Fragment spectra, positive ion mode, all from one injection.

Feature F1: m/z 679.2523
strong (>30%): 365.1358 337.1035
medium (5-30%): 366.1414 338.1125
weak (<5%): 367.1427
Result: Formula candidates: C40H39O10+ 0.13. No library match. tR 0.1 min.

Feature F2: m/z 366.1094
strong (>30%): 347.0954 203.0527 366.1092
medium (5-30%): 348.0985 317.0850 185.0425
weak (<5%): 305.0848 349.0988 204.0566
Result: Formula candidates: C16H20N3O5S+ 0.12. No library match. tR 0.3 min.

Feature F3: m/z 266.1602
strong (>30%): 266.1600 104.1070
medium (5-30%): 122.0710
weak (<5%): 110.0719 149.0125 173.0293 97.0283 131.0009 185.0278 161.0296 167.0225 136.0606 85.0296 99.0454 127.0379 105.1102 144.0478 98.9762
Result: C11H24NO6+; most likely C11H24NO6 as [M]+. No structure assigned. This scan alone may not settle the call. tR 0.3 min.
Ranked candidates: 28% C[N+](C)(C)CCOC1OC(CO)C(O)C(O)C1O as [M]+; 4% 5-aminopentyl beta-mannopyranoside, NCCCCCOC1OC(CO)C(O)C(O)C1O as [M+H]+; 68% none of these
Peak formulas, by exact mass: 266.1600 C11H24NO6+ (precursor); 136.0606 C4H10NO4+; 127.0379 C6H7O3+; 104.1070 C5H14NO+; 99.0454 C5H7O2+; 97.0283 C5H5O2+; 85.0296 C4H5O2+

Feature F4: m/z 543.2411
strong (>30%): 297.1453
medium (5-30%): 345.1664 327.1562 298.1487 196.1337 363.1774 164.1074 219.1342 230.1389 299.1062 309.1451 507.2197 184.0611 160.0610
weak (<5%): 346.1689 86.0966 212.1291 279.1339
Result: Ion formula probably C21H39N2O14+. tR 0.4 min.
Peak formulas, by exact mass: 507.2197 C21H35N2O12+; 363.1774 C15H27N2O8+; 299.1062 C9H19N2O9+; 297.1453 C14H21N2O5+; 279.1339 C14H19N2O4+; 230.1389 C11H20NO4+; 219.1342 C9H19N2O4+; 212.1291 C11H18NO3+; 196.1337 C11H18NO2+; 184.0611 C8H10NO4+; 164.1074 C10H14NO+; 160.0610 C6H10NO4+; 86.0966 C5H12N+

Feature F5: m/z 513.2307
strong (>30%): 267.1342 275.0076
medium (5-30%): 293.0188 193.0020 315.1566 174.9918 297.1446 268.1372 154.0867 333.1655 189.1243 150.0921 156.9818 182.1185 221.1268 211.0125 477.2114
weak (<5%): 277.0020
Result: Precursor loses C6H12O6 to 333.1655, C12H20O10 to 189.1243. Formula: undetermined. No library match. tR 0.4 min.

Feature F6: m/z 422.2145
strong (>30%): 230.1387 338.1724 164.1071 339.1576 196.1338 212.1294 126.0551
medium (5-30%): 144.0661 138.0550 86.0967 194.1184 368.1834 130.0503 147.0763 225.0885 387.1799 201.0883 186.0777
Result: C17H32N3O9+; most likely C17H31N3O9 as [M+H]+. No structure assigned. tR 0.4 min.
Peak formulas, by exact mass: 387.1799 C17H27N2O8+; 368.1834 C17H26N3O6+; 339.1576 C16H23N2O6+; 338.1724 C16H24N3O5+; 230.1387 C11H20NO4+; 225.0885 C10H13N2O4+; 212.1294 C11H18NO3+; 201.0883 C8H13N2O4+; 196.1338 C11H18NO2+; 194.1184 C11H16NO2+; 186.0777 C8H12NO4+; 164.1071 C10H14NO+; 147.0763 C5H11N2O3+; 144.0661 C6H10NO3+; 138.0550 C7H8NO2+; 130.0503 C5H8NO3+; 126.0551 C6H8NO2+; 86.0967 C5H12N+

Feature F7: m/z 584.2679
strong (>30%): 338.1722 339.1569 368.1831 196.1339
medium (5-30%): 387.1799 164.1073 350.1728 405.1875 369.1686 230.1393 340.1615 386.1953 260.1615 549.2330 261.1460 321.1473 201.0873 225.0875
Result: Precursor loses H2O + NH3 to 549.2330, C12H20O10 to 260.1615. Formula: undetermined. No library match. tR 0.4 min.

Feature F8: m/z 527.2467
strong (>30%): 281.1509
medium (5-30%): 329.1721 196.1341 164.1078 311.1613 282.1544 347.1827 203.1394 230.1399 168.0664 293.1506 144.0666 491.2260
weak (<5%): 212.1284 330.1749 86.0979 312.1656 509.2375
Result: C21H39N2O13+; most likely C21H38N2O13 as [M+H]+. No structure assigned. This scan alone may not settle the call. tR 0.4 min.
Peak formulas, by exact mass: 491.2260 C21H35N2O11+; 347.1827 C15H27N2O7+; 230.1399 C11H20NO4+; 212.1284 C11H18NO3+; 203.1394 C9H19N2O3+; 196.1341 C11H18NO2+; 168.0664 C8H10NO3+; 164.1078 C10H14NO+; 144.0666 C6H10NO3+; 86.0979 C5H12N+

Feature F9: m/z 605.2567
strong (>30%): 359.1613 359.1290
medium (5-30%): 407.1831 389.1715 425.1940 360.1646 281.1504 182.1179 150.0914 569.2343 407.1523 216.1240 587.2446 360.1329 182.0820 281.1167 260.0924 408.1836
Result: C26H41N2O14+; most likely C26H40N2O14 as [M+H]+. No structure assigned. tR 0.5 min.
Ranked candidates for C26H40N2O14 [M+H]+: 13% CC(C)C(NCC1(O)OCC(O)C(OC2OC(CO)C(O)C(O)C2O)C1O)C(=O)NC(Cc1ccc(O)cc1)C(=O)O (in silico); 4% CC(C)C(NCC(=O)C(O)C(OC1OC(CO)C(O)C(O)C1O)C(O)CO)C(=O)NC(Cc1ccc(O)cc1)C(=O)O (in silico); 83% none of these
Peak formulas, by exact mass: 587.2446 C26H39N2O13+; 569.2343 C26H37N2O12+; 425.1940 C20H29N2O8+; 359.1290 C11H23N2O11+; 281.1504 C14H21N2O4+; 260.0924 C14H14NO4+; 216.1240 C10H18NO4+; 182.1179 C10H16NO2+; 182.0820 C9H12NO3+; 150.0914 C9H12NO+

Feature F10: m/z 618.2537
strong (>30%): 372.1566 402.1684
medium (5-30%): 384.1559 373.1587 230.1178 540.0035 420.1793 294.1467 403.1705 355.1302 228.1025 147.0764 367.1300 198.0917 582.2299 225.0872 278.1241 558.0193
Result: Ion formula probably C26H40N3O14+. tR 0.5 min.
Peak formulas, by exact mass: 582.2299 C26H36N3O12+; 294.1467 C14H20N3O4+; 278.1241 C11H20NO7+; 230.1178 C14H16NO2+; 228.1025 C14H14NO2+; 225.0872 C10H13N2O4+; 198.0917 C13H12NO+; 147.0764 C5H11N2O3+

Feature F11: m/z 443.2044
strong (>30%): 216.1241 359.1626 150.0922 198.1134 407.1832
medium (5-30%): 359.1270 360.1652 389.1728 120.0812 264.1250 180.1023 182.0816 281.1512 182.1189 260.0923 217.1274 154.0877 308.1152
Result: C20H31N2O9+; most likely C20H30N2O9 as [M+H]+. No structure assigned. Likely class: Carboxylic acids and derivatives. tR 0.5 min.
Ranked candidates for C20H30N2O9 [M+H]+: 18% CC(C)C(NCC1(O)OCC(O)C(O)C1O)C(=O)NC(Cc1ccc(O)cc1)C(=O)O; 10% CC(C)C(NCC(=O)C(O)C(O)C(O)CO)C(=O)NC(Cc1ccc(O)cc1)C(=O)O (in silico); 72% none of these
Peak formulas, by exact mass: 407.1832 C20H27N2O7+; 389.1728 C20H25N2O6+; 359.1626 C19H23N2O5+; 359.1270 C18H19N2O6+; 308.1152 C15H18NO6+; 281.1512 C14H21N2O4+; 264.1250 C14H18NO4+; 216.1241 C10H18NO4+; 198.1134 C10H16NO3+; 182.1189 C10H16NO2+; 182.0816 C9H12NO3+; 180.1023 C10H14NO2+; 154.0877 C8H12NO2+; 150.0922 C9H12NO+; 120.0812 C8H10N+

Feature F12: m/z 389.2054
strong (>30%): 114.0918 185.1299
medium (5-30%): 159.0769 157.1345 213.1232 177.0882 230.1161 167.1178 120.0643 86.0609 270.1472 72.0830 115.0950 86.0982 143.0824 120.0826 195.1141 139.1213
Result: C16H29N4O7+; most likely C16H28N4O7 as [M+H]+. No structure assigned. tR 0.5 min.
Peak formulas, by exact mass: 270.1472 C12H20N3O4+; 213.1232 C10H17N2O3+; 195.1141 C10H15N2O2+; 185.1299 C9H17N2O2+; 177.0882 C6H13N2O4+; 167.1178 C9H15N2O+; 159.0769 C6H11N2O3+; 157.1345 C8H17N2O+; 143.0824 C6H11N2O2+; 120.0826 C8H10N+; 114.0918 C6H12NO+; 86.0982 C5H12N+; 86.0609 C4H8NO+

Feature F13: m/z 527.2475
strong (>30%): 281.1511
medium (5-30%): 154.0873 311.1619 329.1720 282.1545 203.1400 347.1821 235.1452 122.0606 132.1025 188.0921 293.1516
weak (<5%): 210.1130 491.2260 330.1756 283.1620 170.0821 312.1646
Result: C21H39N2O13+; most likely C21H38N2O13 as [M+H]+. No structure assigned. tR 0.6 min.
Peak formulas, by exact mass: 491.2260 C21H35N2O11+; 347.1821 C15H27N2O7+; 235.1452 C13H19N2O2+; 210.1130 C11H16NO3+; 203.1400 C9H19N2O3+; 188.0921 C8H14NO4+; 154.0873 C8H12NO2+; 132.1025 C6H14NO2+; 122.0606 C7H8NO+

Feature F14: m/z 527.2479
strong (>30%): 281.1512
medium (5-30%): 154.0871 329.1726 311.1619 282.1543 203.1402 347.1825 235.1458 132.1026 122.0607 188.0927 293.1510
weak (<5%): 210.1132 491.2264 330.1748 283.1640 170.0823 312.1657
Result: C21H39N2O13+; most likely C21H38N2O13 as [M+H]+. No structure assigned. tR 0.6 min.
Peak formulas, by exact mass: 491.2264 C21H35N2O11+; 347.1825 C15H27N2O7+; 210.1132 C11H16NO3+; 203.1402 C9H19N2O3+; 188.0927 C8H14NO4+; 154.0871 C8H12NO2+; 132.1026 C6H14NO2+; 122.0607 C7H8NO+

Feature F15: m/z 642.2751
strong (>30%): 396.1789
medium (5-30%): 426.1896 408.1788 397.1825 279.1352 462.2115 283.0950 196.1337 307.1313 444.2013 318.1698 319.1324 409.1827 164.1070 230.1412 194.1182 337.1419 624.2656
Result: Precursor loses C6H12O6 to 462.2115. Formula candidates: C30H44NO14+ 0.61; C37H40NO9+ 0.18. If C30H44NO14+: fragments: 624.2656 C30H42NO13+, 462.2115 C24H32NO8+, 444.2013 C24H30NO7+, 337.1419 C21H21O4+, 319.1324 C21H19O3+, 318.1698 C18H24NO4+, 307.1313 C20H19O3+, 283.0950 C17H15O4+, 279.1352 C19H19O2+, 230.1412 C11H20NO4+, 196.1337 C11H18NO2+, 194.1182 C11H16NO2+, 164.1070 C10H14NO+. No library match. tR 0.6 min.

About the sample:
Species: Homo sapiens
MS platform: maXis
Preparation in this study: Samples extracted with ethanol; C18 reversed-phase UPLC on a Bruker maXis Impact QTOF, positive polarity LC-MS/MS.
Material: feces
Clinical group: healthy late preterm infant
Method: C18 RP-UPLC maXis Impact positive mode
Keywords: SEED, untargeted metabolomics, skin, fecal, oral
